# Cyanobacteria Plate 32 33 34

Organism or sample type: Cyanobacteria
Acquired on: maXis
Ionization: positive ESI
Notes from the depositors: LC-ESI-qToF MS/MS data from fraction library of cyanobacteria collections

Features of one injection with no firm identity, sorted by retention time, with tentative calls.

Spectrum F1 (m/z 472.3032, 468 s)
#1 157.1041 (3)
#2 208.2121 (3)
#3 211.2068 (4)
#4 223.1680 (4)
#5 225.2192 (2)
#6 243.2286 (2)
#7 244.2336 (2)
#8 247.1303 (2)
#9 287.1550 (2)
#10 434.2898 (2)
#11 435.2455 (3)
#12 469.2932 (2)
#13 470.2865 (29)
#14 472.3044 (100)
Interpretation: Tentative composition C26H43NNaO5+. Another ion of the same compound would help confirm this.

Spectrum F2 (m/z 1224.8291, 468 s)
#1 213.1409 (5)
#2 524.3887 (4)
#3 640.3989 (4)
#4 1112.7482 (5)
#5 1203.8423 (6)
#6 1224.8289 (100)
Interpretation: Likely formula C62H111N11O12 ([M+Na]+, ion C62H111N11NaO12+).

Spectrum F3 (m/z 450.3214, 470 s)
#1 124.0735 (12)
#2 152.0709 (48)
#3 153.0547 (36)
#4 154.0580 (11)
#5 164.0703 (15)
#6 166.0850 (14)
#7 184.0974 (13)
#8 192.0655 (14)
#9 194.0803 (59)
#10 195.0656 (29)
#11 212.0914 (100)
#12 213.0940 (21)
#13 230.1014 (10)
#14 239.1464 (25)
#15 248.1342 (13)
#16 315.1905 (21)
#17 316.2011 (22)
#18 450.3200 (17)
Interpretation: Tentative composition C26H44NO5+.
Annotated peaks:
  450.3200 = precursor
  316.2011 = C20H28O3+•
  230.1014 = C10H16NO5+
  212.0914 = C10H14NO4+
  195.0656 = C10H11O4+
  194.0803 = C10H12NO3+
  192.0655 = C10H10NO3+
  184.0974 = C9H14NO3+
  166.0850 = C9H12NO2+
  164.0703 = C9H10NO2+
  153.0547 = C8H9O3+
  152.0709 = C8H10NO2+

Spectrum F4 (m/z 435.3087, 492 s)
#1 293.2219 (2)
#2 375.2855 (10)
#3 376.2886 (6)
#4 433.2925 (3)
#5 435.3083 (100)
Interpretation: Likely formula C24H44O5 ([M+Na]+, ion C24H44NaO5+).

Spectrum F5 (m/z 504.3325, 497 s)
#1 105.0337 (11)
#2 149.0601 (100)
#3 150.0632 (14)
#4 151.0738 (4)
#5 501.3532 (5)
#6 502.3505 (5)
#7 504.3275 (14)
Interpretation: Composition C29H46NO6+; not identified further. A better scan would help confirm this.
Annotated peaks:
  504.3275 = precursor
  149.0601 = C9H9O2+
  105.0337 = C7H5O+

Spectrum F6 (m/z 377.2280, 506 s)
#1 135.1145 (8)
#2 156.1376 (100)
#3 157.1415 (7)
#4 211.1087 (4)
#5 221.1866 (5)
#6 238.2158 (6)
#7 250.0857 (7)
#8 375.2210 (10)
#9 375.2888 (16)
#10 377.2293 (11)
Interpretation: Candidate ion formulas, none certain: C17H33N2O7+ (43% of fragment height).

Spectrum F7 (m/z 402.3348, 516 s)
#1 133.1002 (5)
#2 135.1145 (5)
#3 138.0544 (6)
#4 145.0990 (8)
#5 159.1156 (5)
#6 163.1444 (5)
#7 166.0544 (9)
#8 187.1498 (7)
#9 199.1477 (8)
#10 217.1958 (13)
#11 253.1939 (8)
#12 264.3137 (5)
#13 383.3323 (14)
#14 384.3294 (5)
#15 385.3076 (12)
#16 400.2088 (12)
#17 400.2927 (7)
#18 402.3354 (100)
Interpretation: Tentative composition C26H44NO2+. A better scan would help confirm this.

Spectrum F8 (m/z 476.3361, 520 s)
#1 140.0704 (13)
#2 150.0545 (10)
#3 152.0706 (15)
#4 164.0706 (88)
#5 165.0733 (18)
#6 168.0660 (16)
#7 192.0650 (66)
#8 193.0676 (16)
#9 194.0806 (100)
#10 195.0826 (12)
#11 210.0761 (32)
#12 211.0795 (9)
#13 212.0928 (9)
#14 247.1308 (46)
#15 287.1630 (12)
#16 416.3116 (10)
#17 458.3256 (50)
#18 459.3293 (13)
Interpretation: Tentative composition C28H46NO5+.
Annotated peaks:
  458.3256 = C28H44NO4+ (H2O lost)
  287.1630 = C18H23O3+
  212.0928 = C10H14NO4+
  210.0761 = C10H12NO4+
  194.0806 = C10H12NO3+
  192.0650 = C10H10NO3+
  168.0660 = C8H10NO3+
  164.0706 = C9H10NO2+
  152.0706 = C8H10NO2+
  150.0545 = C8H8NO2+
  140.0704 = C7H10NO2+

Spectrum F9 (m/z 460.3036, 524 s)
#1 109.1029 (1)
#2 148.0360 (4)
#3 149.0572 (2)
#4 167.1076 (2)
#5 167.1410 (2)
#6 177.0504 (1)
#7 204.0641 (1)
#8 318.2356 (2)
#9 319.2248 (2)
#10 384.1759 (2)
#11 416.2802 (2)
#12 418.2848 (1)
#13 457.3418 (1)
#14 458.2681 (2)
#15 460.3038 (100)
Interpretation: Tentative composition C25H43NNaO5+. Another ion of the same compound would help confirm this.
Annotated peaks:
  460.3038 = precursor
  318.2356 = C24H30+•
  167.1410 = C9H20NaO+
  167.1076 = C10H15O2+
  149.0572 = C7H10NaO2+
  148.0360 = C6H7NNaO2+

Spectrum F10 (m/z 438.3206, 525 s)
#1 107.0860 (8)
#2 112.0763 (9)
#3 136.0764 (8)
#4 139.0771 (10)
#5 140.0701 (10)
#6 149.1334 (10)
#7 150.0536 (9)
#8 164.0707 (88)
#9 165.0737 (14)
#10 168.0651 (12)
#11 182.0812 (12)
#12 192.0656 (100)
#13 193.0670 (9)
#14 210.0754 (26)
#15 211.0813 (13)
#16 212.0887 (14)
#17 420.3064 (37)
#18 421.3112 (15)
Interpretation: Tentative composition C25H44NO5+.
Annotated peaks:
  210.0754 = C10H12NO4+
  192.0656 = C10H10NO3+
  182.0812 = C9H12NO3+
  168.0651 = C8H10NO3+
  164.0707 = C9H10NO2+
  149.1334 = C11H17+
  140.0701 = C7H10NO2+
  136.0764 = C8H10NO+
  112.0763 = C6H10NO+
  107.0860 = C8H11+

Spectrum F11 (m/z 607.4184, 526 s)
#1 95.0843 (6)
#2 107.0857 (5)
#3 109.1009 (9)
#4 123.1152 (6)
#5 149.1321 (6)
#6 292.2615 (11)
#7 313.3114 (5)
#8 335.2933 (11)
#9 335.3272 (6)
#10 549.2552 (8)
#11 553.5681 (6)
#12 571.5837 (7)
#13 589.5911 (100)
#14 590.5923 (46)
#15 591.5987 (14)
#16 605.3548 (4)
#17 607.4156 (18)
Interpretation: Low-mass fragments fit 149.1321 C11H17+, 109.1009 C8H13+.

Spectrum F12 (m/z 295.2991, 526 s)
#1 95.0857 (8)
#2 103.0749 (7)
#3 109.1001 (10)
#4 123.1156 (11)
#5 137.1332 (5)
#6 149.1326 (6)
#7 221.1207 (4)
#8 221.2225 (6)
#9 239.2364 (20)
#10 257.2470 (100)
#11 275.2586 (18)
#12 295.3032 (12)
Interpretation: Precursor loses C4H8 to 239.2364. Low-mass fragments fit 137.1332 C10H17+, 95.0857 C7H11+.

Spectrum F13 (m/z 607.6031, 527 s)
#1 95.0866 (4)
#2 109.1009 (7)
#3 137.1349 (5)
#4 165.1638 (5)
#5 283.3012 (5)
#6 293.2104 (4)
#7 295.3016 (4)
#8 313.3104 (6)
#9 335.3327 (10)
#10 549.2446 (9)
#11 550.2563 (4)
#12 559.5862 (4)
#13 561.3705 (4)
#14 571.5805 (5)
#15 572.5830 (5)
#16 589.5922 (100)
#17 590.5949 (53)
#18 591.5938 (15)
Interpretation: Precursor loses H2O to 589.5922. Low-mass fragments fit 109.1009 C8H13+.

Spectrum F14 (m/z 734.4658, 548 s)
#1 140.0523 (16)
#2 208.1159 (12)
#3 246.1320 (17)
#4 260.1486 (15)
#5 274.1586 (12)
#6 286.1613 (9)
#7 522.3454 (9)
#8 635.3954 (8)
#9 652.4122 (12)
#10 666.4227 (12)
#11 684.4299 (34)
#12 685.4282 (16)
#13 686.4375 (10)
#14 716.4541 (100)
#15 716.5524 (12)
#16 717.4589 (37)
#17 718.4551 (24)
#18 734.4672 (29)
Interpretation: Precursor loses H2O to 716.4541.

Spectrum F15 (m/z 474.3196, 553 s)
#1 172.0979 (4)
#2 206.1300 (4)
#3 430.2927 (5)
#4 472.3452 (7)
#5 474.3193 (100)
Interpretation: Tentative composition C26H45NNaO5+. Another ion of the same compound would help confirm this.

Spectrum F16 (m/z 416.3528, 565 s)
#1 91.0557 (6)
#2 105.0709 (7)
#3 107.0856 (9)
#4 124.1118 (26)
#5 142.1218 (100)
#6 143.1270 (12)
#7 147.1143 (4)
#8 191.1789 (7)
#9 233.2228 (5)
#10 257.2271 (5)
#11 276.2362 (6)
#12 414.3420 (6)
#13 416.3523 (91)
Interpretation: Candidate ion formulas, none certain: C27H46NO2+ (49% of fragment height). Top candidate: [M+H]+ of C27H45NO2. Assuming C27H46NO2+: assigned ions: 257.2271 C19H29+, 191.1789 C14H23+, 142.1218 C8H16NO+, 124.1118 C8H14N+, 107.0856 C8H11+.

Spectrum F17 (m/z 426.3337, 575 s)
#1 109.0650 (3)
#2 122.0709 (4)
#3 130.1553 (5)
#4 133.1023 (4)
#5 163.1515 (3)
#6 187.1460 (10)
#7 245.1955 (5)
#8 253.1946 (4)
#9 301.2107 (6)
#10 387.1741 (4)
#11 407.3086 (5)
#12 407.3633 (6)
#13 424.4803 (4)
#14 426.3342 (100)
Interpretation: Composition C26H45NNaO2+; not identified further. Another ion of the same compound would help confirm this.

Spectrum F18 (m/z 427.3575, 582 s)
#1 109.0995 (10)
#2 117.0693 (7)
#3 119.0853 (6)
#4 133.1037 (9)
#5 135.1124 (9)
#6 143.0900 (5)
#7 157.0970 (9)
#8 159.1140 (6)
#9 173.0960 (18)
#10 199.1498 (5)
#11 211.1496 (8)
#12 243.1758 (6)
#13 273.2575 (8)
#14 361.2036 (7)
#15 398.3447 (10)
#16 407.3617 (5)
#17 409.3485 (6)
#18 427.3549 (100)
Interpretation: Composition C29H47O2+; not identified further.

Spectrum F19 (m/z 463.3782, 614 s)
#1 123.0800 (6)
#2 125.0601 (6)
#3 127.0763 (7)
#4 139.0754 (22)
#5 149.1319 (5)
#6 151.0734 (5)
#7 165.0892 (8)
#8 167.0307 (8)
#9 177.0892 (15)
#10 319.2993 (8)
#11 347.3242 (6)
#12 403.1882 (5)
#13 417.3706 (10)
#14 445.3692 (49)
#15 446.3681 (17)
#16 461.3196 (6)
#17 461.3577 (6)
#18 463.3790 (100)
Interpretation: Likely formula C29H50O4 ([M+H]+, ion C29H51O4+).
Annotated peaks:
  463.3790 = precursor
  445.3692 = C29H49O3+ (H2O lost)
  417.3706 = C28H49O2+ (CH2O2 lost)
  319.2993 = C22H39O+
  149.1319 = C11H17+
  139.0754 = C8H11O2+
  127.0763 = C7H11O2+
  125.0601 = C7H9O2+
  123.0800 = C8H11O+
Candidates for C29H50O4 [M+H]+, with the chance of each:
  Alpha-Tocospiro A, CC(=O)C1(O)C(C)=C(C)C(=O)C12CCC(C)(CCCC(C)CCCC(C)CCCC(C)C)O2, p=0.25
  CC(=O)C12OC(C)(CCCC(C)CCCC(C)CCCC(C)C)CCC1(O)C(=O)C(C)=C2C, p=0.14
  6-henicosyl-2,4-dihydroxy-3-methylbenzoic acid, CCCCCCCCCCCCCCCCCCCCCc1cc(O)c(C)c(O)c1C(=O)O, p=0.04
  CCCCCCCCCCCCCCCCCCCCCC(=O)c1c(O)cc(O)cc1OC (in silico), p=0.04
  not listed, p=0.53

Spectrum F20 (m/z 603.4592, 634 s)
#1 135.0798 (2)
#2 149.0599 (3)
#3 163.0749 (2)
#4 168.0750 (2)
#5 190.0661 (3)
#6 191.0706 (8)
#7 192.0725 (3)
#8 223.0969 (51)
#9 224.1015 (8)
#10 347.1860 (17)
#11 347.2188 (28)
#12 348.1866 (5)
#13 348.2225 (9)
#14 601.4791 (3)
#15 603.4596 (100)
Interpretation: Likely formula C35H64O6 ([M+Na]+, ion C35H64NaO6+). A better scan would help confirm this.
Annotated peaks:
  603.4596 = precursor
  347.2188 = C19H32NaO4+
  223.0969 = C12H15O4+
  191.0706 = C11H11O3+
  163.0749 = C10H11O2+
  149.0599 = C9H9O2+
  135.0798 = C9H11O+
Candidates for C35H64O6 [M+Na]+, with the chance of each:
  CCCCCCCCCCCCCCCC(=O)OC(C=CC(O)C(=O)CCCCCCCC(=O)OC)CCCCC (in silico), p=0.06
  CCCCCCCCCCCCC1OC(C(O)CCCCCCCCCCC(O)CC2=CC(C)OC2=O)CCC1O, p=0.04
  not listed, p=0.90

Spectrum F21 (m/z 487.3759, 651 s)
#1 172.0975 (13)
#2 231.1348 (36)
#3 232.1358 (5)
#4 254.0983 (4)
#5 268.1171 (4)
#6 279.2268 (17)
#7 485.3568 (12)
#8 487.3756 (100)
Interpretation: Low-mass fragments fit 172.0975 C8H14NO3+. Candidate ion formulas, none certain: C26H51N2O6+ (73% of fragment height).

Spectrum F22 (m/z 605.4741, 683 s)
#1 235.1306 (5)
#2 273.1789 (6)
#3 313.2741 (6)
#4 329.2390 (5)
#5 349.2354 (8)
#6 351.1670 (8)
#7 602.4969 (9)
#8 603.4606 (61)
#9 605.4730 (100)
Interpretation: Tentative composition C35H66NaO6+. A better scan would help confirm this.

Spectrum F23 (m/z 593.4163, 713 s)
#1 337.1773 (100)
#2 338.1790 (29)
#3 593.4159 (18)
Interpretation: Tentative composition C36H58NaO5+. Another ion of the same compound would help confirm this.
Annotated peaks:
  593.4159 = precursor
  337.1773 = C20H26NaO3+
